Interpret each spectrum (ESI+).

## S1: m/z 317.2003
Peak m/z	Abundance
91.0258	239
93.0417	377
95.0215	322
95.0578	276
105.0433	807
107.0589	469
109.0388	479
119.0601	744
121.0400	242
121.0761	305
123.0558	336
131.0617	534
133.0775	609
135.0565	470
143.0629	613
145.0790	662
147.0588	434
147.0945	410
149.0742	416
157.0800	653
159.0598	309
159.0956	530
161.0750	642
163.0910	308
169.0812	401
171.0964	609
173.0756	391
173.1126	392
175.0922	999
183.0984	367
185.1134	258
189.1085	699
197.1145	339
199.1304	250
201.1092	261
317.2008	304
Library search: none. Formula: undetermined. Low-mass fragments fit 119.0601 C7H7N2+. Retention time: 196 s.

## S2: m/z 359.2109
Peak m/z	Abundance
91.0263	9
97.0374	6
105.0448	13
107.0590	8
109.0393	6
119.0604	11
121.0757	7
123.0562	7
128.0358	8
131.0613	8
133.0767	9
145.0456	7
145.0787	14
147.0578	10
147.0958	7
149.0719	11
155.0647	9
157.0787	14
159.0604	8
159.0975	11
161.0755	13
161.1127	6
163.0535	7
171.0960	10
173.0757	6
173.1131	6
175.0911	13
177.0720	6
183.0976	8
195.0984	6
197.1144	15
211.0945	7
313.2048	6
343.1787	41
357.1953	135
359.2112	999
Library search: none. Formula: undetermined. Low-mass fragments fit 119.0604 C7H7N2+, 105.0448 C6H5N2+. Retention time: 189 s.

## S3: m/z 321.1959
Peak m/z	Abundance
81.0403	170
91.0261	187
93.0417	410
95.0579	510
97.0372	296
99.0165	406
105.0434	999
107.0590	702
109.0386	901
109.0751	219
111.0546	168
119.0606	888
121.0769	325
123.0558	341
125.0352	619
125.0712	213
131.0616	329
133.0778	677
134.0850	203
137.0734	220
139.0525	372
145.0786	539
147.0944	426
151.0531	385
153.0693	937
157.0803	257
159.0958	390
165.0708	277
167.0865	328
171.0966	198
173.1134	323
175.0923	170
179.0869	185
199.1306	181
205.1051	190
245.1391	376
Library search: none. Formula: undetermined. Low-mass fragments fit 125.0712 C6H9N2O+, 123.0558 C6H7N2O+, 119.0606 C7H7N2+. Retention time: 208 s.

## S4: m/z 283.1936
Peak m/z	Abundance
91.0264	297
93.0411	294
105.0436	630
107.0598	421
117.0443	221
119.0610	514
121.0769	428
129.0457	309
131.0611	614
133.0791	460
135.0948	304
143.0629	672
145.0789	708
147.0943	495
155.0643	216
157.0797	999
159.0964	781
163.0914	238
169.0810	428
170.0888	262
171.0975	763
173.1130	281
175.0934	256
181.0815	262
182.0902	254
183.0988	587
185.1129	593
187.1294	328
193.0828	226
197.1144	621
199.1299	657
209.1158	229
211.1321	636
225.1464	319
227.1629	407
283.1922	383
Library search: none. Formula: undetermined. Low-mass fragments fit 107.0598 C6H7N2+. Retention time: 248 s.

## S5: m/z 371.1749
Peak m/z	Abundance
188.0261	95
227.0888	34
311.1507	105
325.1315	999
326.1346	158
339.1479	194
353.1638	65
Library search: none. Formula: undetermined. Neutral losses: CH4O to 339.1479, C2H6O to 325.1315. Retention time: 233 s.

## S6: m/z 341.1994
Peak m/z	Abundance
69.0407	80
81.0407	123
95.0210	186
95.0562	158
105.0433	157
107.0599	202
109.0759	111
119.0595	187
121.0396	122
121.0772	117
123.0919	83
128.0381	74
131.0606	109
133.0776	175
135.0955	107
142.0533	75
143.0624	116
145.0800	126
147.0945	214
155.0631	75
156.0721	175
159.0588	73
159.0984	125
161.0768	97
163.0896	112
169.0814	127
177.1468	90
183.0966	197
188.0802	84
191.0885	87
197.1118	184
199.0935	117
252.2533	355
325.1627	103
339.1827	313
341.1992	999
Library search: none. Formula: undetermined. Low-mass fragments fit 123.0919 C7H11N2+, 109.0759 C6H9N2+, 107.0599 C6H7N2+. Retention time: 193 s.

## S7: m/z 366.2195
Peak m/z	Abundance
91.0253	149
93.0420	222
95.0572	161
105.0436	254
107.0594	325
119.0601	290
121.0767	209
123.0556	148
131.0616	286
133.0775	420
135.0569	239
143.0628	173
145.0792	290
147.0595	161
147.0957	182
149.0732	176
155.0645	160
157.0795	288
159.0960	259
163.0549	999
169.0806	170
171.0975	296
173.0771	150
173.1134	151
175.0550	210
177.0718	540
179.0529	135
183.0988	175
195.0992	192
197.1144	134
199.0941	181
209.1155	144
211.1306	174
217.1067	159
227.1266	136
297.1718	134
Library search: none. Formula: undetermined. Low-mass fragments fit 123.0556 C6H7N2O+, 119.0601 C7H7N2+. Retention time: 234 s.

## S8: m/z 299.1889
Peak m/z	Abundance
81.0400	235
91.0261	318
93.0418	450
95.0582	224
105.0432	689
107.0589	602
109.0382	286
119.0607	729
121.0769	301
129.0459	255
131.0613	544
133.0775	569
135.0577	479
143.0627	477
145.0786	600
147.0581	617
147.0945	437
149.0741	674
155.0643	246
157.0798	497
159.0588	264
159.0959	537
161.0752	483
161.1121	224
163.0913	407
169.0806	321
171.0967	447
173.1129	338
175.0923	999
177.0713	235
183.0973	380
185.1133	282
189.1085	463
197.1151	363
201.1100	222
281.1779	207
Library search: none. Formula: undetermined. Neutral losses: H2O to 281.1779. Retention time: 261 s.

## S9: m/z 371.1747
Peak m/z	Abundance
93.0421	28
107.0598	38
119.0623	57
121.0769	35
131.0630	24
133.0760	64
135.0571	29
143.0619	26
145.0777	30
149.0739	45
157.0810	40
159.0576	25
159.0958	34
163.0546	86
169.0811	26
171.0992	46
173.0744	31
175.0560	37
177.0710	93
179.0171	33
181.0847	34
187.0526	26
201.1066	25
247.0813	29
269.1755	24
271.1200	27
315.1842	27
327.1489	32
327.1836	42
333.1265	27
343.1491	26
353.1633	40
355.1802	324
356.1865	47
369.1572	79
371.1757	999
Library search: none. Formula: undetermined. Neutral losses: H2O to 353.1633, CO2 to 327.1836. Low-mass fragments fit 163.0546 C13H7+, 107.0598 C6H7N2+. Retention time: 201 s.

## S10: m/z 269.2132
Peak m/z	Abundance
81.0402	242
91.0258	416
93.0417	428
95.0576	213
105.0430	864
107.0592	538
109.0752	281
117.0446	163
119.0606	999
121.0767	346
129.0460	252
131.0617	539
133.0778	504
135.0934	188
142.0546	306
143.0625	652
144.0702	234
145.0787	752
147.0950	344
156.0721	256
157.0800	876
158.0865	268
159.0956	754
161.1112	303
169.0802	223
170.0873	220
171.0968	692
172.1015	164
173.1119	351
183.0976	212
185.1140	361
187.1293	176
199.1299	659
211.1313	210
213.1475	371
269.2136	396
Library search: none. Formula: undetermined. Retention time: 260 s.

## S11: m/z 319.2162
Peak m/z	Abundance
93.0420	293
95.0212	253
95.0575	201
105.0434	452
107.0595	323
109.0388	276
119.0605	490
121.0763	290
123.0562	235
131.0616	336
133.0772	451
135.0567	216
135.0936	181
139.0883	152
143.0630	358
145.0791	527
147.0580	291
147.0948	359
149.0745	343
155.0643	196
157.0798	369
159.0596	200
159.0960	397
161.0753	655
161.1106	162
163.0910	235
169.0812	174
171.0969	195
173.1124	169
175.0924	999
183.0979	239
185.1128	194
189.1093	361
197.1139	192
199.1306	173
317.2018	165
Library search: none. Formula: undetermined. Low-mass fragments fit 119.0605 C7H7N2+. Retention time: 193 s.

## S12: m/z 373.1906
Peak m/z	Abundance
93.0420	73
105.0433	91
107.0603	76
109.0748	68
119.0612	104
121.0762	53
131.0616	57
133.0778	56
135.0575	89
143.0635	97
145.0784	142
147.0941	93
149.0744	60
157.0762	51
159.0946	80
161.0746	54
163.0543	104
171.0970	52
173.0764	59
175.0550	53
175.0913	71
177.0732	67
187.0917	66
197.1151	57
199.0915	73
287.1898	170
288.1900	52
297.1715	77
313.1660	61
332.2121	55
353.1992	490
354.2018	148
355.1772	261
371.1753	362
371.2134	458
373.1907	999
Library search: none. Formula: undetermined. Neutral losses: C3H2O3 to 287.1898. Low-mass fragments fit 107.0603 C6H7N2+. Retention time: 258 s.

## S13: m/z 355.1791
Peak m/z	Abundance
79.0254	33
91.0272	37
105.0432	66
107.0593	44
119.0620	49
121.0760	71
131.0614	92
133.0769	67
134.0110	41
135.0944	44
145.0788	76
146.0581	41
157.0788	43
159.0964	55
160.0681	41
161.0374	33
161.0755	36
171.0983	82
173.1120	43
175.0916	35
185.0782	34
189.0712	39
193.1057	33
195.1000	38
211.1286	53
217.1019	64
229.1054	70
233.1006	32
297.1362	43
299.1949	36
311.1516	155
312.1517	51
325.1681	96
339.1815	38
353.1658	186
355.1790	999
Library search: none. Formula: undetermined. Neutral losses: CH2O to 325.1681. Retention time: 252 s.

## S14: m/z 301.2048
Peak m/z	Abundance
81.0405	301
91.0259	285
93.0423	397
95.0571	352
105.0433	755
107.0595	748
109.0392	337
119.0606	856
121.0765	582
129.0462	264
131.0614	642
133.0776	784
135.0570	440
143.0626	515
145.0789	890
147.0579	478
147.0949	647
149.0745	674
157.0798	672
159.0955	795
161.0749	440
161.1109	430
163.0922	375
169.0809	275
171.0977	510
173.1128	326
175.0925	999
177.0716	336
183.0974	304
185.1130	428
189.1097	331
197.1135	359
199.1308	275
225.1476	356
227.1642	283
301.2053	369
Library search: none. Formula: undetermined. Retention time: 241 s.

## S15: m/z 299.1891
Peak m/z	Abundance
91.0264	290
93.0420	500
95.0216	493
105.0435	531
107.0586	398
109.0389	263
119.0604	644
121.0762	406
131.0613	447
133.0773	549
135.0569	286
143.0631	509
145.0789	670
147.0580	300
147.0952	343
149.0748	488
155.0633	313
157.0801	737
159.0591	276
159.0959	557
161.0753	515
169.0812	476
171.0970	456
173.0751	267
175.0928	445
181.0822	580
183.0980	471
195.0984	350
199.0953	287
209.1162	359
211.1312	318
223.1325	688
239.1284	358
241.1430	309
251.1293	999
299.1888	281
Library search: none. Formula: undetermined. Retention time: 200 s.

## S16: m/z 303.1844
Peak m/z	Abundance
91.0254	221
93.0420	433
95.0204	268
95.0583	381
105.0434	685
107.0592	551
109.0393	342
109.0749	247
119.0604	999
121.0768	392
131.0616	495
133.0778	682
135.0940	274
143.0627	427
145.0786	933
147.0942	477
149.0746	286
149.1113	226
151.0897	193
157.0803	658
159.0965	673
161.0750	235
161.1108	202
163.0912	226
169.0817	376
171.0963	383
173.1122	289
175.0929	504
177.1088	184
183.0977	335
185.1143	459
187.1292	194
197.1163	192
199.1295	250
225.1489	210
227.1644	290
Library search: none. Formula: undetermined. Low-mass fragments fit 119.0604 C7H7N2+. Retention time: 209 s.

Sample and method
Organism or sample type: Sarcophyton glaucum
Acquired on: maXis
Study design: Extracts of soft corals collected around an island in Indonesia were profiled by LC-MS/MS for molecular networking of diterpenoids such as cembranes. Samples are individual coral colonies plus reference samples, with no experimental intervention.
Setting: marine, 5-30 m depth
Extract: dichloromethane-methanol (1:1)
Method: C18 reverse phase, ESI positive, maXis
Material: soft coral, dried
Title: Indonesian Marine Soft Coral in Sabang Island 2020
Repository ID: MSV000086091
